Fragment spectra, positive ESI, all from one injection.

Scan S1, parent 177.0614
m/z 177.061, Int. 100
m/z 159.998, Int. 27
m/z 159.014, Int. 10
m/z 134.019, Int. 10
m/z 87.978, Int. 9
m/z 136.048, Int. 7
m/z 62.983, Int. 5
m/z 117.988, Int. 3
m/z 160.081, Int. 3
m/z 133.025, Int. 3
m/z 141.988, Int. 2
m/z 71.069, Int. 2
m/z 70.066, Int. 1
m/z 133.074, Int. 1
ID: Precursor loses C3H9N to 117.988. Eluted at 0.3 min.

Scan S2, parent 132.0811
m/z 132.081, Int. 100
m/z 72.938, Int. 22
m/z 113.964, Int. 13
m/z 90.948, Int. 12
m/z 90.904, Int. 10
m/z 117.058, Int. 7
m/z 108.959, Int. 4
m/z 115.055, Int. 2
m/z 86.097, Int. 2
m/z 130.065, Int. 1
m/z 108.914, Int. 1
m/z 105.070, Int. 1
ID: The ion is C9H10N+. Eluted at 2.6 min.

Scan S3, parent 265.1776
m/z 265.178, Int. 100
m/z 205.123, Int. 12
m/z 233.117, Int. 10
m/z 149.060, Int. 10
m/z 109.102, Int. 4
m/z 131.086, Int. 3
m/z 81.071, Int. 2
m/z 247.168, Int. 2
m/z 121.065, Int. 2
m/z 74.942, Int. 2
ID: Precursor loses H2O to 247.168. By mass alone: 109.102 C8H13+, 81.071 C6H9+. Eluted at 5.5 min.

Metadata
Sample origin: Mus musculus
Instrument: Q Exactive
Run details: extract: 80% methanol; material: blood serum; method: C18 RP UHPLC, Q Exactive, positive mode; treatment: LCMV infection (lymphocytic choriomeningitis virus)
Data set: Lab Serum Samples 11122019
Tags: Mouse, serum
